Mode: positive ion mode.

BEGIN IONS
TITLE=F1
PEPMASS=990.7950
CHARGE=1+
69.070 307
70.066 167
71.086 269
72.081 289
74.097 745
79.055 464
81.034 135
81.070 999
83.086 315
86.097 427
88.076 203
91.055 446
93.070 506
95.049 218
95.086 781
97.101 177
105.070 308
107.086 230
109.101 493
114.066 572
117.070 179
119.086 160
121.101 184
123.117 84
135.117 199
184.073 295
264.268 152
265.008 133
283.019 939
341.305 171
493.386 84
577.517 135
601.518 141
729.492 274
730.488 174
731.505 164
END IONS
By mass alone: 135.117 C10H15+, 123.117 C9H15+, 119.086 C9H11+, 117.070 C9H9+, 114.066 C4H8N3O+, 109.101 C8H13+, 107.086 C8H11+, 105.070 C8H9+, 97.101 C7H13+, 95.086 C7H11+, 95.049 C6H7O+, 93.070 C7H9+, 91.055 C7H7+, 88.076 C4H10NO+, 86.097 C5H12N+, 83.086 C6H11+, 81.070 C6H9+, 81.034 C5H5O+, 79.055 C6H7+, 74.097 C4H12N+, 72.081 C4H10N+, 71.086 C5H11+, 70.066 C4H8N+, 69.070 C5H9+. Commonly read as 91.055 (benzyl or tropylium), 70.066 (proline immonium), though other structures fit. No formula scored well. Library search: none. tR 5.5 min.

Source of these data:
Source: Mus musculus
Acquired on: Q Exactive Plus
Preparation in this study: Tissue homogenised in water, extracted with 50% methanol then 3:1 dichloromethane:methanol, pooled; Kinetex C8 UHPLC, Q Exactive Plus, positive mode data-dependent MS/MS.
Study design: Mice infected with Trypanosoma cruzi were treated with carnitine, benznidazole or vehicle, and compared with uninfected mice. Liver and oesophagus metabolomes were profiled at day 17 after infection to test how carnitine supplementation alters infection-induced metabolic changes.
Time: 17 days after infection
Material: oesophagus
Health: healthy
Strain: C3H/HeJ
Method: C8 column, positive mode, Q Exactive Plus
Treatment: uninfected, no treatment
Data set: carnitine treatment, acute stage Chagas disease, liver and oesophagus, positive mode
